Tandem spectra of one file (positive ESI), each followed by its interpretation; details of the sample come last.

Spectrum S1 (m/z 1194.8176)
83.0492|9 "C5H7O+"; 107.0491|20 "C7H7O+ hydroxybenzyl"; 149.0597|11 "C9H9O2+"; 163.1117|38 "C11H15O+"; 203.1066|7 "C13H15O2+"; 205.1223|12 "C13H17O2+"; 219.1744|100 "C15H23O+ (*Cc1cc(C(C)(C)C)c(O)c(C(C)(C)C)c1)"; 220.1777|15; 259.1689|29 "C17H23O2+"; 260.1723|12; 415.1749|10 "C23H27O7+"; 563.2272|50; 564.2311|17; 619.2899|22; 620.2936|8; 675.3528|20 "C40H51O9+"; 676.3566|9; 729.2901|13 "C41H45O12+"; 730.2943|6; 731.4150|18 "C44H59O9+"; 732.4178|9; 785.3528|5 "C45H53O12+"
Assignment: Likely Antioxidant 1010, CC(C)(C)c1cc(CCC(=O)OCC(COC(=O)CCc2cc(C(C)(C)C)c(O)c(C(C)(C)C)c2)(COC(=O)CCc2cc(C(C)(C)C)c(O)c(C(C)(C)C)c2)COC(=O)CCc2cc(C(C)(C)C)c(O)c(C(C)(C)C)c2)cc(C(C)(C)C)c1O (C73H108O12, [M+NH4]+). Confidence 0.83. It comes off at 6.9 min.
Chance of each structure for C73H108O12 [M+NH4]+: Antioxidant 1010, CC(C)(C)c1cc(CCC(=O)OCC(COC(=O)CCc2cc(C(C)(C)C)c(O)c(C(C)(C)C)c2)(COC(=O)CCc2cc(C(C)(C)C)c(O)c(C(C)(C)C)c2)COC(=O)CCc2cc(C(C)(C)C)c(O)c(C(C)(C)C)c2)cc(C(C)(C)C)c1O: 83%; other: 17%

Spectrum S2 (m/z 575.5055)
79.0550|14 "C6H7+"; 81.0700|89 "C6H9+"; 83.0857|41 "C6H11+"; 85.1013|23 "C6H13+"; 89.0597|23; 91.0551|14 "C7H7+"; 93.0700|24 "C7H9+"; 95.0855|100 "C7H11+"; 97.1011|20 "C7H13+"; 102.0924|11; 107.0866|14; 109.1012|44 "C8H13+"; 119.0868|12; 121.1013|16 "C9H13+"; 123.1168|46; 133.0859|21; 219.1745|19 "C15H23O+"; 233.1929|13; 239.2402|12; 362.2693|44; 447.3476|19 "C28H47O4+"; 575.5030|94 "C37H67O4+ (precursor)"
Assignment: Ion C37H67O4+, likely [M+H-H2O]+ of C37H68O5; structure open. Likely class: Glycerolipids. Confidence 0.89. It comes off at 5.0 min.

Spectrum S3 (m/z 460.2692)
107.0855|6 "C8H11+"; 119.0855|100 "C9H11+"; 120.0888|11; 129.0545|2; 135.0804|25 "C9H11O+"; 136.0837|3; 147.0651|2; 281.1378|3; 415.2112|4 "C24H31O6+"
Assignment: Ion C26H38NO6+, likely [M+NH4]+ of C26H34O6; structure open. A better scan would help confirm this. Confidence 0.70. It comes off at 4.8 min.

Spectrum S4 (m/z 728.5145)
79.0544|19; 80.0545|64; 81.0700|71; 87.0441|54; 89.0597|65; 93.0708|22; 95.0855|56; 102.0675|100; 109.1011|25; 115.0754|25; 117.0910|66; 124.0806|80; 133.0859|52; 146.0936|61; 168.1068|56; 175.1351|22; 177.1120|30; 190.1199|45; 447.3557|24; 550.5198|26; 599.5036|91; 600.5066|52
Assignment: Ion formula probably C40H73NO8P+. What was isolated is the M+2 isotope of that ion. Confidence 0.56. It comes off at 6.6 min.

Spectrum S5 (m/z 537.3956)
80.0545|6; 81.0709|2; 87.0450|7 "C4H7O2+"; 89.0597|22; 95.0864|2 "C7H11+"; 99.0806|3 "C6H11O+"; 102.0687|5; 107.0867|2; 115.0754|5 "C6H11O2+"; 117.0909|5 "C6H13O2+"; 124.0822|5; 133.0859|16; 134.0908|2; 146.0938|3; 151.0850|3; 155.1010|2; 157.1224|7 "C9H17O2+"; 177.0572|2; 177.1123|6; 221.1418|3; 447.3479|3 "C28H47O4+"; 537.3945|100 "C35H53O4+ (precursor)"
Assignment: Ion formula probably C35H53O4+. A better scan would help confirm this. Confidence 0.68. It comes off at 5.1 min.

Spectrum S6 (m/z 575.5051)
79.0544|12 "C6H7+"; 81.0700|77 "C6H9+"; 83.0856|26 "C6H11+"; 85.1012|21 "C6H13+"; 89.0597|14; 91.0550|8 "C7H7+"; 93.0700|19 "C7H9+"; 95.0855|76 "C7H11+"; 97.1011|17 "C7H13+"; 105.0709|8 "C8H9+"; 107.0856|14 "C8H11+"; 109.1012|45 "C8H13+"; 119.0858|10 "C9H11+"; 121.1011|14 "C9H13+"; 123.1168|22; 133.0859|11; 133.1030|7; 135.1184|9; 147.1189|7; 239.2365|8 "C16H31O+"; 447.3459|14 "C28H47O4+"; 575.5027|100 "C37H67O4+ (precursor)"
Assignment: Ion formula probably C37H67O4+. A better scan would help confirm this. Confidence 0.79. It comes off at 5.1 min.

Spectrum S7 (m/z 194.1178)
107.0491|4 "C7H7O+"; 109.1011|2; 113.9636|11; 131.9742|6; 135.0440|57 "C8H7O2+"; 136.0474|6; 149.0596|1; 150.0547|6 "C8H8NO2+"; 178.0497|9; 194.1174|100 "C11H16NO2+ (precursor)"
Assignment: Ion C11H16NO2+, likely [M+H]+ of C11H15NO2; structure open. Confidence 0.74. It comes off at 4.7 min.

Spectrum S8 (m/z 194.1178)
89.0597|1; 107.0492|4 "C7H7O+"; 113.9637|10; 131.9742|5; 135.0440|53 "C8H7O2+"; 136.0474|5; 149.9615|1; 150.0549|7 "C8H8NO2+"; 172.9770|1; 178.0497|10; 194.1175|100 "C11H16NO2+ (precursor)"
Assignment: Ion C11H16NO2+, likely [M+H]+ of C11H15NO2; structure open. Confidence 0.74. It comes off at 4.8 min.

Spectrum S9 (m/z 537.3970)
80.0552|4; 81.0704|1; 87.0441|9 "C4H7O2+"; 89.0597|39; 95.0861|3 "C7H11+"; 103.0399|4 "C4H7O3+"; 109.1021|2 "C8H13+"; 117.0923|5; 121.1018|1; 131.0715|1; 133.0858|22; 144.0785|2; 147.1178|1; 162.1086|2; 173.0978|7; 175.0975|2; 177.0569|2; 177.1120|11; 283.1790|5; 385.9987|1; 447.3545|1; 537.3949|100 "C35H53O4+ (precursor)"
Assignment: Ion formula probably C35H53O4+. A better scan would help confirm this. Confidence 0.62. It comes off at 5.0 min.

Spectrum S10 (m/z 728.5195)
80.0546|43; 81.0700|47 "C6H9+"; 87.0441|42 "C4H7O2+"; 89.0598|49; 93.0699|14 "C7H9+"; 95.0856|38 "C7H11+"; 102.0676|73; 109.1012|17 "C8H13+"; 115.0754|21 "C6H11O2+"; 117.0910|59 "C6H13O2+"; 124.0807|59; 133.0860|46; 146.0938|51; 168.1069|39; 175.1350|19 "C12H17N+•"; 177.1121|28; 190.1200|33; 233.1745|16 "C12H25O4+"; 447.3554|20; 599.5034|100 "C39H67O4+"; 600.5067|56; 621.4175|13
Assignment: Ion formula probably C40H75NO8P+. A better scan would help confirm this. Confidence 0.60. It comes off at 6.7 min.
Chance of each structure for C40H71O8P [M+NH4]+: CCCCCC=CCC=CCCCCCCCC(=O)OCC(COP(=O)(O)OC)OC(=O)CCCCCCCC=CCC=CCCCCC: 7%; other: 93%

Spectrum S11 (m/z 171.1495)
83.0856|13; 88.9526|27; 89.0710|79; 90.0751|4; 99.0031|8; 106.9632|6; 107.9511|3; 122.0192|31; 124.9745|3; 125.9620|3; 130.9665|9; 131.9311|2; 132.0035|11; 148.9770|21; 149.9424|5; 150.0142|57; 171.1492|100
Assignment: Ion formula probably C9H19N2O+. This spectrum alone may not be enough to confirm it. It comes off at 4.7 min.

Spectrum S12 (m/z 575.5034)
79.0551|16 "C6H7+"; 81.0700|100 "C6H9+"; 83.0858|43 "C6H11+"; 85.1021|18 "C6H13+"; 93.0709|24; 95.0855|95 "C7H11+"; 97.1022|21; 107.0867|20; 109.1024|51; 119.0872|18; 121.1023|21; 123.1183|24; 135.1181|17; 144.0668|9; 162.1040|7; 163.0990|8; 437.2016|28; 447.3530|19; 516.2657|7; 531.3135|7; 534.1672|7; 575.5027|93 "C37H67O4+ (precursor)"
Assignment: Ion formula probably C37H67O4+. This spectrum alone may not be enough to confirm it. Confidence 0.66. It comes off at 4.8 min.

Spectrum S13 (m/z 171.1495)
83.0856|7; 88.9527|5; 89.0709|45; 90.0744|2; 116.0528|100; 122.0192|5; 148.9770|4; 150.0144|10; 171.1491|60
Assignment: Ion formula probably C9H19N2O+. A better scan would help confirm this. Some main peaks are unassigned, so the spectrum may be mixed. It comes off at 5.0 min.

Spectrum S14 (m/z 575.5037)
80.0546|23; 81.0700|73 "C6H9+"; 83.0857|25 "C6H11+"; 85.1013|20 "C6H13+"; 87.0441|21 "C4H7O2+"; 89.0597|100; 93.0698|16 "C7H9+"; 95.0855|76 "C7H11+"; 97.1012|17 "C7H13+"; 102.0675|21; 109.1012|37 "C8H13+"; 117.0910|20 "C6H13O2+"; 123.1168|21; 124.0806|14; 133.0859|74; 144.0769|13; 166.0901|18; 177.1122|38; 188.1031|17; 210.1160|16; 447.3466|21 "C28H47O4+"; 575.5032|85 "C37H67O4+ (precursor)"
Assignment: Ion formula probably C37H67O4+. This spectrum alone may not be enough to confirm it. Confidence 0.64. It comes off at 5.3 min.

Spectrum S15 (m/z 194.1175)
89.0599|1; 95.0491|15 "C6H7O+"; 107.0490|4 "C7H7O+"; 113.9636|11; 121.0283|2; 123.0802|2; 131.9742|6; 135.0440|55 "C8H7O2+"; 136.0475|6; 149.0597|6 "C9H9O2+"; 149.9613|2; 150.0549|8 "C8H8NO2+"; 167.0703|22; 172.9776|1; 178.0498|11; 194.1174|100 "C11H16NO2+ (precursor)"
Assignment: Ion C11H16NO2+, likely [M+H]+ of C11H15NO2; structure open. Confidence 0.74. It comes off at 5.0 min.

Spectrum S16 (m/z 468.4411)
81.0701|4 "C6H9+"; 83.0856|2; 84.0808|4 "C5H10N+"; 85.0648|6 "C5H9O+"; 95.0856|3; 102.0913|21 "C5H12NO+"; 123.1168|5; 311.2935|54 "C20H39O2+"; 312.2971|12; 328.3207|10 "C20H42NO2+"; 329.3237|3; 368.3521|81 "C23H46NO2+"; 369.3554|24; 468.4407|100 "C29H58NO3+ (precursor)"
Assignment: [M+H]+ of C29H57NO3; a weak lead is CCCCCCCCCCCCCCCCCC(=O)OCCN1C(C)(C)CC(O)CC1(C)C or something close to it. Confidence 0.62. It comes off at 6.4 min.
Chance of each structure for C29H57NO3 [M+H]+: CCCCCCCCCCCCCCCCCC(=O)OCCN1C(C)(C)CC(O)CC1(C)C: 62%; other: 38%

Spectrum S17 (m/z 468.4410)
81.0700|4 "C6H9+"; 83.0857|2; 84.0808|6 "C5H10N+"; 85.0649|7 "C5H9O+"; 95.0855|2; 102.0913|25 "C5H12NO+"; 123.1167|5; 128.1072|2; 311.2935|60 "C20H39O2+"; 312.2971|14; 328.3203|10 "C20H42NO2+"; 329.3236|3; 368.3522|77 "C23H46NO2+"; 369.3554|23; 370.3586|2; 468.4409|100 "C29H58NO3+ (precursor)"
Assignment: [M+H]+ of C29H57NO3; a weak lead is CCCCCCCCCCCCCCCCCC(=O)OCCN1C(C)(C)CC(O)CC1(C)C or something close to it. Likely class: Fatty Acyls. Confidence 0.62. It comes off at 6.5 min.
Chance of each structure for C29H57NO3 [M+H]+: CCCCCCCCCCCCCCCCCC(=O)OCCN1C(C)(C)CC(O)CC1(C)C: 62%; other: 38%

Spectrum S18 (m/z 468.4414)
81.0700|3; 83.0857|2; 84.0809|5 "C5H10N+"; 85.0649|7 "C5H9O+"; 95.0855|2; 102.0913|26 "C5H12NO+"; 123.1166|6; 184.1699|2; 311.2935|62 "C20H39O2+"; 312.2970|17; 328.3203|11 "C20H42NO2+"; 329.3237|3; 368.3522|82 "C23H46NO2+"; 369.3554|24; 370.3590|2; 412.3781|2; 468.4409|100 "C29H58NO3+ (precursor)"
Assignment: [M+H]+ of C29H57NO3; a weak lead is CCCCCCCCCCCCCCCCCC(=O)OCCN1C(C)(C)CC(O)CC1(C)C or something close to it. Likely class: Fatty Acyls. Confidence 0.62. It comes off at 6.7 min.
Chance of each structure for C29H57NO3 [M+H]+: CCCCCCCCCCCCCCCCCC(=O)OCCN1C(C)(C)CC(O)CC1(C)C: 62%; other: 38%

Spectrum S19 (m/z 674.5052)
80.0551|5; 87.0449|9 "C4H7O2+"; 89.0597|24 "C4H9O2+"; 95.0864|4; 99.0810|4 "C6H11O+"; 101.0972|12; 102.0681|3; 115.0766|22; 117.0910|100 "C6H13O2+"; 118.0949|7; 133.0862|18 "C6H13O3+"; 136.0632|4; 175.1328|31 "C9H19O3+"; 177.1142|8; 199.1273|3; 233.1746|23 "C12H25O4+"; 262.1819|3; 437.1952|23; 438.2029|4; 447.3534|13; 575.5108|5; 576.5155|5
Assignment: Tentatively PPG (11), CC(O)COC(C)COC(C)COC(C)COC(C)COC(C)COC(C)COC(C)COC(C)COC(C)COC(C)CO (C33H68O12, [M+NH4]+). Likely class: Organooxygen compounds. A better scan would help confirm this. Confidence 0.66. It comes off at 4.8 min.
Chance of each structure for C33H68O12 [M+NH4]+: PPG (11), CC(O)COC(C)COC(C)COC(C)COC(C)COC(C)COC(C)COC(C)COC(C)COC(C)COC(C)CO: 66%; other: 34%

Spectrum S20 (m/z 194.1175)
89.0596|2; 95.0491|9 "C6H7O+"; 95.0852|1; 107.0490|5 "C7H7O+"; 111.9682|1; 113.9636|14; 122.0599|1; 125.9643|2; 131.9743|8; 135.0440|55 "C8H7O2+"; 136.0475|5; 149.0596|4 "C9H9O2+"; 149.9613|1; 150.0548|8 "C8H8NO2+"; 166.0495|1; 167.0702|9; 178.0497|14; 194.1174|100 "C11H16NO2+ (precursor)"
Assignment: Ion C11H16NO2+, likely [M+H]+ of C11H15NO2; structure open. Confidence 0.73. It comes off at 5.1 min.

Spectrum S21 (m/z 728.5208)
80.0546|33; 81.0700|58 "C6H9+"; 83.0857|16 "C6H11+"; 87.0441|30 "C4H7O2+"; 89.0597|35; 93.0699|17 "C7H9+"; 95.0855|45 "C7H11+"; 102.0675|50; 107.0491|33 "C7H7O+"; 109.1012|22 "C8H13+"; 115.0753|16 "C6H11O2+"; 117.0910|37 "C6H13O2+"; 124.0805|42; 133.0860|26; 146.0937|37; 168.1068|26; 169.0260|13 "C4H10O5P+"; 177.1121|14; 190.1199|23; 575.5028|33 "C37H67O4+"; 599.5035|100 "C39H67O4+"; 600.5070|49
Assignment: Ion formula probably C40H75NO8P+. A better scan would help confirm this. Confidence 0.72. It comes off at 6.8 min.
Chance of each structure for C40H71O8P [M+NH4]+: CCCCCC=CCC=CCCCCCCCC(=O)OCC(COP(=O)(O)OC)OC(=O)CCCCCCCC=CCC=CCCCCC: 8%; other: 92%

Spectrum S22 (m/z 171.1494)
83.0856|15 "C6H11+"; 88.9527|18; 89.0710|79 "C3H9N2O+"; 90.0747|2; 99.0037|3; 106.9644|5; 107.9513|2; 122.0191|22; 125.9624|2; 130.9667|6; 132.0037|6; 148.9771|11; 149.9421|4; 150.0140|37; 171.1491|100 "C9H19N2O+ (precursor)"
Assignment: Ion C9H19N2O+, likely [M+H]+ of C9H18N2O; structure open. A better scan would help confirm this. Confidence 0.78. It comes off at 4.8 min.

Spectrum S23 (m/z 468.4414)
81.0701|4 "C6H9+"; 83.0852|2; 84.0809|5 "C5H10N+"; 85.0648|7 "C5H9O+"; 90.9761|2; 95.0856|2; 102.0913|23 "C5H12NO+"; 123.1168|5; 129.9873|2; 184.1689|2; 265.9622|2; 311.2935|54 "C20H39O2+"; 312.2972|13; 328.3201|10 "C20H42NO2+"; 329.3234|2; 368.3522|79 "C23H46NO2+"; 369.3555|22; 370.3583|2; 412.3795|2; 468.4408|100 "C29H58NO3+ (precursor)"
Assignment: [M+H]+ of C29H57NO3; a weak lead is CCCCCCCCCCCCCCCCCC(=O)OCCN1C(C)(C)CC(O)CC1(C)C or something close to it. Confidence 0.62. It comes off at 6.9 min.
Chance of each structure for C29H57NO3 [M+H]+: CCCCCCCCCCCCCCCCCC(=O)OCCN1C(C)(C)CC(O)CC1(C)C: 62%; other: 38%

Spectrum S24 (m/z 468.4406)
81.0699|3 "C6H9+"; 83.0855|2; 84.0808|5 "C5H10N+"; 85.0648|6 "C5H9O+"; 102.0913|20 "C5H12NO+"; 123.1167|4; 184.1697|1; 311.2935|51 "C20H39O2+"; 312.2968|14; 328.3203|11 "C20H42NO2+"; 329.3240|3; 368.3521|71 "C23H46NO2+"; 369.3554|20; 370.3575|2; 412.3780|2; 468.4408|100 "C29H58NO3+ (precursor)"
Assignment: [M+H]+ of C29H57NO3; a weak lead is CCCCCCCCCCCCCCCCCC(=O)OCCN1C(C)(C)CC(O)CC1(C)C or something close to it. Confidence 0.62. It comes off at 6.8 min.
Chance of each structure for C29H57NO3 [M+H]+: CCCCCCCCCCCCCCCCCC(=O)OCCN1C(C)(C)CC(O)CC1(C)C: 62%; other: 38%

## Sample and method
Species: Zea mays with Bacillus subtilis
Mass spectrometer: Q-Exactive
Preparation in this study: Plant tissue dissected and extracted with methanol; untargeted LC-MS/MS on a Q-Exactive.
Extract: methanol
Treatment: Bacillus subtilis inoculation
Material: corn plant tissue
Data set: Corn-Bacillus Interaction V
Accession: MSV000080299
